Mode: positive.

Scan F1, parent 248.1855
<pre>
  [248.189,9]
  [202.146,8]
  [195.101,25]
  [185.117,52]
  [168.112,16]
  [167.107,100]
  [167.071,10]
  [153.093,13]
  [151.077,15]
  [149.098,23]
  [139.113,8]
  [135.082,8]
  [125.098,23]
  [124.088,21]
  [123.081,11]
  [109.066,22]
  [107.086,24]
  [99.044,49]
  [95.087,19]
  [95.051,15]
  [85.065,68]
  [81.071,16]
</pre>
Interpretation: C12H26NO4+; most likely C12H22O4 as [M+NH4]+. No structure assigned. Observed at 85 s.
Peak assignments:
- m/z 85.065 C5H9O+
- m/z 99.044 C5H7O2+
- m/z 107.086 C8H11+
- m/z 123.081 C8H11O+
- m/z 167.107 C10H15O2+
- m/z 185.117 C10H17O3+
- m/z 248.189 C12H26NO4+ precursor

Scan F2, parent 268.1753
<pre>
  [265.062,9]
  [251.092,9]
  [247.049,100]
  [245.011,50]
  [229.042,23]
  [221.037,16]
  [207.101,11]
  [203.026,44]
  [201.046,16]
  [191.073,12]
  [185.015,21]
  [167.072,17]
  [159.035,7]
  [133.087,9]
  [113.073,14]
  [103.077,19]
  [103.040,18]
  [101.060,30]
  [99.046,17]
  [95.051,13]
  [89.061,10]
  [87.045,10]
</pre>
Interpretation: Best ion formula, uncertain: C11H26NO6+. A better scan would help confirm this. Much of the strong signal is not assigned to this ion. Observed at 85 s.

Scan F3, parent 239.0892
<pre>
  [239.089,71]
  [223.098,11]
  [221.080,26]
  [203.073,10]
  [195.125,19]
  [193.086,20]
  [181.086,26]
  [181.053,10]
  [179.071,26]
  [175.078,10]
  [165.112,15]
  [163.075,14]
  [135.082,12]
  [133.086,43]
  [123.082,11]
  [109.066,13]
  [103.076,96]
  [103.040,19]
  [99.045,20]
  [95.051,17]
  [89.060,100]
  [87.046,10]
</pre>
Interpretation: C10H16NaO5+; most likely C10H16O5 as [M+Na]+. No structure assigned. A better scan would help confirm this. Observed at 86 s.
Peak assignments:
- m/z 89.060 C4H9O2+
- m/z 99.045 C5H7O2+
- m/z 103.040 C4H7O3+
- m/z 103.076 C5H11O2+
- m/z 163.075 C10H11O2+
- m/z 179.071 C10H11O3+
- m/z 181.086 C10H13O3+
- m/z 239.089 C10H16NaO5+ precursor

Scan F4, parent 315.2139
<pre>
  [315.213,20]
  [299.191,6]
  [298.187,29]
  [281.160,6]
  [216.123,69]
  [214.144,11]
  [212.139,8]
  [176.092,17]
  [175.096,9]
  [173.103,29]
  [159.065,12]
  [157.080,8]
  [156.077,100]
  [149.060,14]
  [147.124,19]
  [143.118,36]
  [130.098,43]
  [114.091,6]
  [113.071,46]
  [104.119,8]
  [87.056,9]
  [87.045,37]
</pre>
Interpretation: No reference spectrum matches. Ranked ion formulas (unconfirmed): C13H27N6O3+ (score 0.70, explains 83%). Top candidate: [M+H]+ of C13H26N6O3. Under C13H27N6O3+: fragment formulas: 298.187 C13H24N5O3+, 212.139 C10H18N3O2+, 173.103 C6H13N4O2+, 156.077 C6H10N3O2+, 149.060 C9H9O2+, 147.124 C5H15N4O+, 143.118 C7H15N2O+, 130.098 C5H12N3O+, 114.091 C6H12NO+, 113.071 C5H9N2O+, 104.119 C4H14N3+, 87.056 C3H7N2O+, 87.045 C4H7O2+. Neutral losses: NH3 to 298.187. Observed at 86 s.

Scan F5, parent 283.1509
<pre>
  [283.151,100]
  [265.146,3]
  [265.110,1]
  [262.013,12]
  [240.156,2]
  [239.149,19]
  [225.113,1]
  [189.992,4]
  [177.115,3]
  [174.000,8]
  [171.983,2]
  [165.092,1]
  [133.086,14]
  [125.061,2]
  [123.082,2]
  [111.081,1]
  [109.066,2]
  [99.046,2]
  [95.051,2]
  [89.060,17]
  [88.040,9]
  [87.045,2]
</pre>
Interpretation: Best ion formula, uncertain: C13H24NaO5+. A better scan would help confirm this. Observed at 87 s.

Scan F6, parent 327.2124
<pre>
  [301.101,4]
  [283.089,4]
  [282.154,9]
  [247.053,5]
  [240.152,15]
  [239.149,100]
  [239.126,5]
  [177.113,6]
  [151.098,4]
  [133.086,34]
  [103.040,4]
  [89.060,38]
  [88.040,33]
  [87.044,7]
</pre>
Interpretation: C13H31N2O7+; most likely C13H27NO7 as [M+NH4]+. No structure assigned. Observed at 87 s.
Peak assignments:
- m/z 87.044 C4H7O2+
- m/z 88.040 C3H6NO2+
- m/z 89.060 C4H9O2+
- m/z 177.113 C8H17O4+
- m/z 239.149 C10H23O6+
- m/z 282.154 C11H24NO7+

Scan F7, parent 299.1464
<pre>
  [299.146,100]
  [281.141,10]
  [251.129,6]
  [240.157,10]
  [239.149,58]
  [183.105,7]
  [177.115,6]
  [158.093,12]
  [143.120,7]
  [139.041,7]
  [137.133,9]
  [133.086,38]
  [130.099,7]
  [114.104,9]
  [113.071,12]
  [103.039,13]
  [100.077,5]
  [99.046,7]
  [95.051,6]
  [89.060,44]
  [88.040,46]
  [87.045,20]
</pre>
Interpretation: C13H24NaO6+; most likely C13H24O6 as [M+Na]+. No structure assigned. A better scan would help confirm this. Observed at 88 s.
Peak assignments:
- m/z 87.045 C4H7O2+
- m/z 89.060 C4H9O2+
- m/z 103.039 C4H7O3+
- m/z 137.133 C10H17+
- m/z 239.149 C10H23O6+
- m/z 299.146 C13H24NaO6+ precursor

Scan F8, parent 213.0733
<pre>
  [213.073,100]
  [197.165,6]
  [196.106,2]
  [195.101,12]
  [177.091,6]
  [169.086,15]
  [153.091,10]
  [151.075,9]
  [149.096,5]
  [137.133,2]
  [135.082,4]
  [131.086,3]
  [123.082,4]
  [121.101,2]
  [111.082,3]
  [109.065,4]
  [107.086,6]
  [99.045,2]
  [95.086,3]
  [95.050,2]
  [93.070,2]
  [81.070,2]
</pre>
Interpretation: Best ion formula, uncertain: C8H14NaO5+. Another ion of the same compound would help confirm this. Observed at 89 s.

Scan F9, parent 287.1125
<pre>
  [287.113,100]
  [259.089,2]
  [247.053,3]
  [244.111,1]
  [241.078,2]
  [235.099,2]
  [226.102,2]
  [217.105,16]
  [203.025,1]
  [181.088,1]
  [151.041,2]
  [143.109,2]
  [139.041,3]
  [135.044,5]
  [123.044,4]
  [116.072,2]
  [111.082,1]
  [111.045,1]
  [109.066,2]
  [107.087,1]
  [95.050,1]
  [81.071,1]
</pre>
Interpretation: Best ion formula, uncertain: C13H19O7+. A better scan would help confirm this. Observed at 90 s.

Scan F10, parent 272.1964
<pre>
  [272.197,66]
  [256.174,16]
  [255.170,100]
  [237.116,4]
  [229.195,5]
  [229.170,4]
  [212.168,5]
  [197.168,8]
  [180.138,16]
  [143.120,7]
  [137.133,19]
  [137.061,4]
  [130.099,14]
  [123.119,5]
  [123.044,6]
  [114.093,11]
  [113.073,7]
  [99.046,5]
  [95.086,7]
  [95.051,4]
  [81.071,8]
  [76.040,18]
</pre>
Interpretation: Ion formula C13H26N3O3+; adduct and structure open. A better scan would help confirm this. Observed at 92 s.
Peak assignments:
- m/z 76.040 C2H6NO2+
- m/z 81.071 C6H9+
- m/z 95.086 C7H11+
- m/z 123.044 C7H7O2+
- m/z 137.133 C10H17+
- m/z 180.138 C11H18NO+
- m/z 255.170 C13H23N2O3+
- m/z 272.197 C13H26N3O3+ precursor

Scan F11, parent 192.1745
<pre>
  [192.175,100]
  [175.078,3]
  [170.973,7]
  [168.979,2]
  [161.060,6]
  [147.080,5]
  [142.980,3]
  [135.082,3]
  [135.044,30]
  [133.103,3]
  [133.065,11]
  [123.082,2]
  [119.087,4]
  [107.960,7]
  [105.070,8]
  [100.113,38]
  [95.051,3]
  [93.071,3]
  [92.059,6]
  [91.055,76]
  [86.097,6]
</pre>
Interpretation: [M]+ of C13H22N; best candidate, uncertain: Benzyl-triethylammonium, CC[N+](CC)(CC)Cc1ccccc1. This spectrum alone may not be enough to confirm it. Observed at 93 s.
Candidates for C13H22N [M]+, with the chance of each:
- 0.50 Benzyl-triethylammonium, CC[N+](CC)(CC)Cc1ccccc1
- 0.50 none of these
Peak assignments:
- m/z 86.097 C5H12N+
- m/z 91.055 C7H7+
- m/z 100.113 C6H14N+
- m/z 105.070 C8H9+
- m/z 192.175 C13H22N+ precursor

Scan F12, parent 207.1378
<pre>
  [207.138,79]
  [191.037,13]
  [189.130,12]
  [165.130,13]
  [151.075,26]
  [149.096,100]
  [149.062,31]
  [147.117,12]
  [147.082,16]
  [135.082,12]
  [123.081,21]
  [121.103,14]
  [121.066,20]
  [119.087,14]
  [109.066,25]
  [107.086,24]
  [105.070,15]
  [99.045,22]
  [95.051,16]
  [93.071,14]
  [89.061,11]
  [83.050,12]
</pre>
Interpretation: Ion formula C13H19O2+; adduct and structure open. A better scan would help confirm this. Observed at 93 s.

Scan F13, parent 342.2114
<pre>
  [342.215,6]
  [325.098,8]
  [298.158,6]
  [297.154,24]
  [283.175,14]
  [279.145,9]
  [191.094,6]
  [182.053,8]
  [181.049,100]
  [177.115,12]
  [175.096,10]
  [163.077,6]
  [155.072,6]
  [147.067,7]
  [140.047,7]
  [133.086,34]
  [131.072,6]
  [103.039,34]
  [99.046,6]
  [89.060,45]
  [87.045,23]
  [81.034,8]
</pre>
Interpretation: Best ion formula, uncertain: C14H32NO8+. Observed at 95 s.
Peak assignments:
- m/z 81.034 C5H5O+
- m/z 87.045 C4H7O2+
- m/z 89.060 C4H9O2+
- m/z 103.039 C4H7O3+
- m/z 175.096 C8H15O4+
- m/z 177.115 C11H15NO+•
- m/z 181.049 C9H9O4+
- m/z 279.145 C12H23O7+
- m/z 283.175 C12H27O7+
- m/z 297.154 C12H25O8+
- m/z 342.215 C14H32NO8+ precursor

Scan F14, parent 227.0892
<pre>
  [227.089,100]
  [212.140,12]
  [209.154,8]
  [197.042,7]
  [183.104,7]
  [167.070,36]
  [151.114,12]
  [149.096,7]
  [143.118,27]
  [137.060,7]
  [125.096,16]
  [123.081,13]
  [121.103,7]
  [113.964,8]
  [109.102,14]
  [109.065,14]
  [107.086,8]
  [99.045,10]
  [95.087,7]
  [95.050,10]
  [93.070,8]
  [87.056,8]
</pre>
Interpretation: Ion formula C9H16NaO5+; adduct and structure open. Another ion of the same compound would help confirm this. Observed at 95 s.

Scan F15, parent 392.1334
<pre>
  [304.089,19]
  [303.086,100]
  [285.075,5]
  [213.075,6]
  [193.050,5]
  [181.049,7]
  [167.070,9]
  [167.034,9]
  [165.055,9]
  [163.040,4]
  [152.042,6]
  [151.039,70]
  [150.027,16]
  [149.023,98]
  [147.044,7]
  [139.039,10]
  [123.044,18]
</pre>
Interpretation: C19H22NO8+; most likely C19H18O8 as [M+NH4]+. No structure assigned. Observed at 95 s.
Peak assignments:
- m/z 123.044 C7H7O2+
- m/z 139.039 C7H7O3+
- m/z 147.044 C9H7O2+
- m/z 149.023 C8H5O3+
- m/z 151.039 C8H7O3+
- m/z 165.055 C9H9O3+
- m/z 167.034 C8H7O4+
- m/z 167.070 C9H11O3+
- m/z 181.049 C9H9O4+
- m/z 193.050 C10H9O4+
- m/z 285.075 C16H13O5+
- m/z 303.086 C16H15O6+

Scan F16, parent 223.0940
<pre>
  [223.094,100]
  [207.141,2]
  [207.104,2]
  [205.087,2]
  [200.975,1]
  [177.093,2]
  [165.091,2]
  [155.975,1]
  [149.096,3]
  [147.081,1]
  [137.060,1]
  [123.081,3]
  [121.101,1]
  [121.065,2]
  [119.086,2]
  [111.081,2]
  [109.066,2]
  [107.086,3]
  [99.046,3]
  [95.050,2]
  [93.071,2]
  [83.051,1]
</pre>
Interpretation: C10H16NaO4+; most likely C10H16O4 as [M+Na]+. No structure assigned. Observed at 95 s.

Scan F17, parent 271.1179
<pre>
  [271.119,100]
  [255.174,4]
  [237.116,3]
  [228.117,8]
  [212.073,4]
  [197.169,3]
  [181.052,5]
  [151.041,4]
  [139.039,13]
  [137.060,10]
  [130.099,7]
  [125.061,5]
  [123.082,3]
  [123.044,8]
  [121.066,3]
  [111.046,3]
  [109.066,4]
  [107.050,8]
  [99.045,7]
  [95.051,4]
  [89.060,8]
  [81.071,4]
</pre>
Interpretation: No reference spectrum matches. No confident formula. Neutral losses: C2H8NO4P to 130.099, C6H10O4 to 125.061, C6H10O5 to 109.066. Fragments with one fitting formula: 139.039 C7H7O3+, 123.044 C7H7O2+, 107.050 C7H7O+, 99.045 C5H7O2+, 89.060 C4H9O2+. Observed at 98 s.

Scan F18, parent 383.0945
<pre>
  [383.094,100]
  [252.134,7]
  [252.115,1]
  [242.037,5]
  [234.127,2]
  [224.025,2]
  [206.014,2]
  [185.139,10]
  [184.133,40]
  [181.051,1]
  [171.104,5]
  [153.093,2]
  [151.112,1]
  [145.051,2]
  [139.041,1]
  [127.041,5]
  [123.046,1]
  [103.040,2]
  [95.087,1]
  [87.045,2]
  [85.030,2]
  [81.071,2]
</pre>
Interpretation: Ion formula C15H20NaO10+; adduct and structure open. A better scan would help confirm this. Observed at 98 s.

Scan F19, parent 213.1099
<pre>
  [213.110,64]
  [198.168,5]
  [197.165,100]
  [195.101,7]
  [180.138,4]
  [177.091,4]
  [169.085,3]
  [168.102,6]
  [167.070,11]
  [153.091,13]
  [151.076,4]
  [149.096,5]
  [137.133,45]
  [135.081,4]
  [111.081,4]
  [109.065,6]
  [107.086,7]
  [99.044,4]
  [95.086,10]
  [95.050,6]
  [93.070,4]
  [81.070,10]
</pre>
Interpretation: Best ion formula, uncertain: C9H18NaO4+. This spectrum alone may not be enough to confirm it. Much of the strong signal is not assigned to this ion. Observed at 99 s.

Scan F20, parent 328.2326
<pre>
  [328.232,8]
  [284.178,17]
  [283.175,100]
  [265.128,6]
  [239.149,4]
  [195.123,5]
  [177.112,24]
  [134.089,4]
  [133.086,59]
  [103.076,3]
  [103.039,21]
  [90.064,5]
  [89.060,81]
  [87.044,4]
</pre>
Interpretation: [M+NH4]+ of C14H30O7; best candidate, uncertain: CCOCCOCCOCCOCCOCCOCCO. Class: Organooxygen compounds. Observed at 99 s.
Candidates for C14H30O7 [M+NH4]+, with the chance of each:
- 0.61 CCOCCOCCOCCOCCOCCOCCO
- 0.39 none of these
Peak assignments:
- m/z 89.060 C4H9O2+
- m/z 103.039 C4H7O3+
- m/z 177.112 C8H17O4+
- m/z 195.123 C8H19O5+
- m/z 283.175 C12H27O7+
- m/z 328.232 C14H34NO7+ precursor

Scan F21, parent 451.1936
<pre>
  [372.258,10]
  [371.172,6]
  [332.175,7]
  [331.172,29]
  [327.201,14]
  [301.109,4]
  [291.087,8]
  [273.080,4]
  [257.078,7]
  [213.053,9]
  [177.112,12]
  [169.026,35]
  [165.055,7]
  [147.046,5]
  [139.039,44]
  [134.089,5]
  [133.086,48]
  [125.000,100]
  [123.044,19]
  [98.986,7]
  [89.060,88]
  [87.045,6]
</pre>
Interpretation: C16H36O12P+; most likely C16H35O12P as [M+H]+. No structure assigned. Observed at 101 s.
Candidates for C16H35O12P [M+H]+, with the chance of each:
- 0.17 O=P(O)(O)OCCOCCOCCOCCOCCOCCOCCOCCO (in silico)
- 0.83 none of these
Peak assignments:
- m/z 87.045 C4H7O2+
- m/z 89.060 C4H9O2+
- m/z 123.044 C7H7O2+
- m/z 125.000 C2H6O4P+
- m/z 139.039 C7H7O3+
- m/z 165.055 C9H9O3+
- m/z 169.026 C4H10O5P+
- m/z 177.112 C8H17O4+
- m/z 213.053 C6H14O6P+
- m/z 257.078 C8H18O7P+
- m/z 327.201 C14H31O8+

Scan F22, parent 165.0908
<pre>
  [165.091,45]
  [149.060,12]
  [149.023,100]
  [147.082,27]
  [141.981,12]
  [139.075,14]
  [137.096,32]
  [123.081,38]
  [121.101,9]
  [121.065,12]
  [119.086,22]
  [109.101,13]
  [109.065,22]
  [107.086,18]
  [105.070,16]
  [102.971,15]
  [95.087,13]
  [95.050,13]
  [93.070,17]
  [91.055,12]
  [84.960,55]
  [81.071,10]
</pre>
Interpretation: Ion formula C10H13O2+; adduct and structure open. Observed at 101 s.
Candidates, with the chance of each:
- 0.07 1-phenylethyl acetate, CC(=O)OC(C)c1ccccc1 as [M+H]+
- 0.06 Furfuryl pentanoate, CCCCC(=O)OCc1ccco1 as [M+H-H2O]+
- 0.87 none of these
Peak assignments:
- m/z 81.071 C6H9+
- m/z 91.055 C7H7+
- m/z 93.070 C7H9+
- m/z 95.050 C6H7O+
- m/z 105.070 C8H9+
- m/z 107.086 C8H11+
- m/z 109.065 C7H9O+
- m/z 109.101 C8H13+
- m/z 119.086 C9H11+
- m/z 121.065 C8H9O+
- m/z 121.101 C9H13+
- m/z 123.081 C8H11O+
- m/z 137.096 C9H13O+
- m/z 139.075 C8H11O2+
- m/z 149.060 C9H9O2+
- m/z 165.091 C10H13O2+ precursor

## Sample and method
Listed for the study as a whole: Homo sapiens, environmental samples
Acquired on: Orbitrap (Q-Exactive)
Preparation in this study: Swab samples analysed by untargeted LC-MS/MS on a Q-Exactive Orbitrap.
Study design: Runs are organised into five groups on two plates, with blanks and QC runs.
Material: swab
Accession: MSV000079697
